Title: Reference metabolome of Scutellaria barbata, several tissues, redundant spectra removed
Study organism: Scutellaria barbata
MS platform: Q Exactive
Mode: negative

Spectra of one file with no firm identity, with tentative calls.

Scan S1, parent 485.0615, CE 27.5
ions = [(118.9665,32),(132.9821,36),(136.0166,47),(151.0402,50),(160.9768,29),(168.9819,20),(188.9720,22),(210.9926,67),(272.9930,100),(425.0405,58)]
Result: Precursor loses C2H4O2 to 425.0405.

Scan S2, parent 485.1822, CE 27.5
ions = [(151.0401,10,"C8H7O3-"),(172.0533,11,"C11H8O2-•"),(187.0766,100,"C12H11O2-"),(201.0560,21,"C12H9O3-"),(202.0637,46,"C12H10O3-•"),(209.0820,12,"C11H13O4-"),(231.1028,66,"C14H15O3-"),(233.0824,7,"C13H13O4-"),(257.0823,7,"C15H13O4-"),(467.1719,20,"C26H27O8- (H2O lost)")]
Result: Likely formula C26H30O9 ([M-H]-, ion C26H29O9-).

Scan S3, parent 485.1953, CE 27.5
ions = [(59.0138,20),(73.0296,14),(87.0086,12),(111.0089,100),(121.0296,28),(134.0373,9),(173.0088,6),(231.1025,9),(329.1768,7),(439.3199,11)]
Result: Ranked ion formulas (unconfirmed): C23H34O9P-, score 0.73; C22H33N2O8S-, score 0.11; C30H29O6-, score 0.11. If right, neutral C23H35O9P, [M-H]-. Assuming C23H34O9P-: fragment formulas: 329.1768 C20H25O4-, 231.1025 C14H15O3-, 173.0088 C6H5O6-, 121.0296 C7H5O2-, 111.0089 C5H3O3-, 87.0086 C3H3O3-, 73.0296 C3H5O2-, 59.0138 C2H3O2-.

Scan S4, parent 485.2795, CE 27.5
ions = [(79.9575,13),(96.9602,90,"HO4S-"),(122.9760,5,"C2H3O4S-"),(485.2795,100,"C22H45O9S- (precursor)")]
Result: Tentatively C12-alkyl-5-ethoxy-sulfate, CCCCCCCCCCCCOCCOCCOCCOCCOCCOS(=O)(=O)O or a related isomer (C22H46O9S, [M-H]-).
Chance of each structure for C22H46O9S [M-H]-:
C12-alkyl-5-ethoxy-sulfate, CCCCCCCCCCCCOCCOCCOCCOCCOCCOS(=O)(=O)O, p=0.51
something else, p=0.49

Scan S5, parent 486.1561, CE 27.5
ions = [(65.9986,31,"C3NO-"),(171.0451,7,"C11H7O2-"),(175.9991,34),(255.0664,21,"C15H11O4-"),(268.0616,8,"C15H10NO4-"),(280.0615,40,"C16H10NO4-"),(324.0879,21,"C18H14NO5-"),(412.1193,68,"C25H18NO5- (C3H6O2 lost)"),(454.1299,100,"C27H20NO6- (CH4O lost)"),(455.1328,11)]
Result: Ion formula probably C28H24NO7-.

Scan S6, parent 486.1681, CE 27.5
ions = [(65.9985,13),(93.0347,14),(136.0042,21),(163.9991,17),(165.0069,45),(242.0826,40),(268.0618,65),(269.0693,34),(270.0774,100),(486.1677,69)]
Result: Fragments with one fitting formula: 93.0347 C6H5O-. Ranked ion formulas (unconfirmed): C25H29NO7P-, score 0.47.

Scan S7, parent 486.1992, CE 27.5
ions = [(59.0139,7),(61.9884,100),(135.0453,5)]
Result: Fragments with one fitting formula: 59.0139 C2H3O2-.

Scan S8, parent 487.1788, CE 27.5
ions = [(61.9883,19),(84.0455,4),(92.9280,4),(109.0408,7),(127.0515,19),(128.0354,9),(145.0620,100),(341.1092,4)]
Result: Fragments with one fitting formula: 145.0620 C5H9N2O3-, 128.0354 C5H6NO3-, 127.0515 C5H7N2O2-, 109.0408 C5H5N2O-. Ranked ion formulas (unconfirmed): C17H31N2O14-, score 0.33.

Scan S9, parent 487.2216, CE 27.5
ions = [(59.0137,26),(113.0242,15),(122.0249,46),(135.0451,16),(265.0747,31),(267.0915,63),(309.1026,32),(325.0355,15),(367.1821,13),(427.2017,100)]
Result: Precursor loses C2H4O2 to 427.2017. Fragments with one fitting formula: 113.0242 C5H5O3-, 59.0137 C2H3O2-.

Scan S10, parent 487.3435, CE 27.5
ions = [(71.0503,1,"C4H7O-"),(133.0296,1,"C8H5O2-"),(249.9789,1),(421.3131,1,"C29H41O2- (CH6O3 lost)"),(427.3219,1,"C28H43O3- (C2H4O2 lost)"),(443.3526,1,"C29H47O3- (CO2 lost)"),(469.3332,13,"C30H45O4- (H2O lost)"),(470.3364,1),(487.3434,100,"C30H47O5- (precursor)")]
Result: [M-H]- of C30H48O5; best candidate, uncertain: euscaphic acid, CC1CCC2(C(=O)O)CCC3(C)C(=CCC4C5(C)CC(O)C(O)C(C)(C)C5CCC43C)C2C1(C)O.
Chance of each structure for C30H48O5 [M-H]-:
euscaphic acid, CC1CCC2(C(=O)O)CCC3(C)C(=CCC4C5(C)CC(O)C(O)C(C)(C)C5CCC43C)C2C1(C)O, p=0.51
uncaric acid, CC1CCC2(C(=O)O)CCC3(C)C(=CCC4C5(C)CCC(O)C(C)(C)C5C(O)CC43C)C2C1(C)O, p=0.17
CC1CCC2(C(=O)O)CCC34CC3(CCC3C5(C)CC(O)C(O)C(C)(C)C5CCC34C)C2C1(C)O, p=0.04
CC1CCC2(C(=O)O)CCC3(C)C(=CCC4C5(C)C(O)CC(O)C(C)(C)C5CCC43C)C2C1(C)O, p=0.03
something else, p=0.25

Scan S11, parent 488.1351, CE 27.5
ions = [(110.0250,4,"C5H4NO2-"),(123.0329,5),(134.0249,5,"C7H4NO2-"),(135.0328,6),(151.0275,4),(242.0823,39,"C14H12NO3-"),(270.0773,100,"C15H12NO4-"),(271.0840,6)]
Result: Ion formula probably C27H22NO8-.

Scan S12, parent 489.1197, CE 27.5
ions = [(120.9932,32),(147.0453,12,"C9H7O2-"),(204.9779,54),(209.0607,16,"C14H9O2-"),(309.0403,22,"C17H9O6-"),(341.0655,50),(401.1033,16,"C24H17O6- (C3H4O3 lost)"),(413.1032,19,"C25H17O6- (C2H4O3 lost)"),(429.0981,100,"C25H17O7- (C2H4O2 lost)"),(430.1014,12)]
Result: Ion formula probably C27H21O9-.

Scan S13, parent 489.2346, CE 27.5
ions = [(59.0139,100,"C2H3O2-"),(96.0092,6),(284.0329,22),(285.0406,32),(341.1183,5)]
Result: Ion formula probably C23H37O11-.

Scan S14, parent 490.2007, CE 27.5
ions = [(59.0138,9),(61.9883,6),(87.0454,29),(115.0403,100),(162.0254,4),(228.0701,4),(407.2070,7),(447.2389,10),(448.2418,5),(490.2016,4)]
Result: Fragments with one fitting formula: 115.0403 C5H7O3-, 87.0454 C4H7O2-, 59.0138 C2H3O2-.

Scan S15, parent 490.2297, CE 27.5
ions = [(59.0139,99,"C2H3O2-"),(71.0138,55,"C3H3O2-"),(85.0294,20,"C4H5O2-"),(89.0244,34,"C3H5O3-"),(101.0246,30,"C4H5O3-"),(113.0246,21,"C5H5O3-"),(285.0399,37),(286.0448,47),(314.0746,20),(447.2235,100,"C21H35O10- (HNCO lost)")]
Result: Ion formula probably C22H36NO11-.
